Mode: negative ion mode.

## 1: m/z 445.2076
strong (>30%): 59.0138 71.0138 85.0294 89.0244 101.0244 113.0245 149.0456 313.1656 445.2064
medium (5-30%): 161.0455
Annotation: [M-H]- of C21H34O10; a weak lead is CC1(C)C2C=C(COC3OC(COC4OCC(O)(CO)C4O)C(O)C(O)C3O)CC1C2 or something close to it. Likely class: Prenol lipids. Energy setting: 27.5.
Chance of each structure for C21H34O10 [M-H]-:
0.09 CC1(C)C2C=C(COC3OC(COC4OCC(O)(CO)C4O)C(O)C(O)C3O)CC1C2
0.09 CC1(C)C2CC=C(COC3OC(COC4OCC(O)(CO)C4O)C(O)C(O)C3O)C1C2
0.05 C=C1C(OC2OC(COC3OCC(O)(CO)C3O)C(O)C(O)C2O)CC2CC1C2(C)C
0.03 CC1(C)C2CC=C(COC3OC(COC4OC(CO)C(O)C4O)C(O)C(O)C3O)C1C2
0.74 not listed
Annotated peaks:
m/z 445.2064 C21H33O10- (precursor)
m/z 313.1656 C16H25O6-
m/z 161.0455 C6H9O5-
m/z 149.0456 C5H9O5-
m/z 113.0245 C5H5O3-
m/z 101.0244 C4H5O3-
m/z 89.0244 C3H5O3-
m/z 85.0294 C4H5O2-
m/z 71.0138 C3H3O2-
m/z 59.0138 C2H3O2-

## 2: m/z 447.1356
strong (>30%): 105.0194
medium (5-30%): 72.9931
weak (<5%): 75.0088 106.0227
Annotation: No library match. Ranked ion formulas (unconfirmed): C15H27O15- 0.65; C28H19N2O4- 0.34. Assuming C15H27O15-: assigned ions: 105.0194 C3H5O4-, 72.9931 C2HO3-. Energy setting: 27.5.

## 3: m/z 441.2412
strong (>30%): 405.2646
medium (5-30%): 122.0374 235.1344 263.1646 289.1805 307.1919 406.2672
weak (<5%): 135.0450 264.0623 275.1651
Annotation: Ion C24H38ClO5-, likely [M+Cl]- of C24H38O5; structure open. Likely class: Steroids and steroid derivatives. Energy setting: 27.5.
Chance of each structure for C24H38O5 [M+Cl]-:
0.39 3-Dehydrocholic acid, CC(CCC(=O)O)C1CCC2C3C(O)CC4CC(=O)CCC4(C)C3CC(O)C12C
0.07 3-alpha-7-beta-12-keto, CC(CCC(=O)O)C1CCC2C3C(O)CC4CC(O)CCC4(C)C3CC(=O)C12C
0.07 7-Ketodeoxycholic acid, CC(CCC(=O)O)C1CCC2C3C(=O)CC4CC(O)CCC4(C)C3CC(O)C12C
0.47 not listed
Annotated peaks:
m/z 405.2646 C24H37O5- (HCl lost)
m/z 307.1919 C18H27O4-
m/z 289.1805 C18H25O3-
m/z 235.1344 C14H19O3-
m/z 135.0450 C8H7O2-

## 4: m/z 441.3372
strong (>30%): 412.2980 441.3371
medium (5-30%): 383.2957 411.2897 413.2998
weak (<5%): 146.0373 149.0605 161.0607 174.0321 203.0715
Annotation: Ion C29H45O3-, likely [M-H]- of C29H46O3; structure open. Energy setting: 27.5.
Annotated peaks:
m/z 441.3371 C29H45O3- (precursor)
m/z 412.2980 C27H40O3-•
m/z 383.2957 C26H39O2- (C3H6O lost)
m/z 203.0715 C12H11O3-
m/z 161.0607 C10H9O2-
m/z 149.0605 C9H9O2-

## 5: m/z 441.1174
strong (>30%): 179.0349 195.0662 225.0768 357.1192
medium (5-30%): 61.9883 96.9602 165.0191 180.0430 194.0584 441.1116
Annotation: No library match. No formula scored well. Low-mass fragments fit 165.0191 C8H5O4-. Energy setting: 27.5.

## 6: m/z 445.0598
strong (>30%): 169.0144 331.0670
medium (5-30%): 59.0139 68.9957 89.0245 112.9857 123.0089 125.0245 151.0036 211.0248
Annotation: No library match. No formula scored well. Low-mass fragments fit 125.0245 C6H5O3-, 89.0245 C3H5O3-, 59.0139 C2H3O2-. Energy setting: 27.5.

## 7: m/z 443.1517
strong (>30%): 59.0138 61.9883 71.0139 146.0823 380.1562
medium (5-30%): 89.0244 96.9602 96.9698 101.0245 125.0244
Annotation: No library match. No formula scored well. Low-mass fragments fit 146.0823 C6H12NO3-, 125.0244 C6H5O3-, 101.0245 C4H5O3-, 89.0244 C3H5O3-, 71.0139 C3H3O2-, 59.0138 C2H3O2-. Energy setting: 27.5.

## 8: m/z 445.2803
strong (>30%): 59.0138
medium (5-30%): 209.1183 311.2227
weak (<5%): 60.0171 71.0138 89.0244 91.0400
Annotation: Tentative composition C23H41O8-. Energy setting: 27.5.
Annotated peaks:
m/z 311.2227 C18H31O4-
m/z 209.1183 C12H17O3-
m/z 91.0400 C3H7O3-
m/z 59.0138 C2H3O2-

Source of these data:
Source given for the study: Toxicodendron succedaneum
Mass spectrometer: Q Exactive
Data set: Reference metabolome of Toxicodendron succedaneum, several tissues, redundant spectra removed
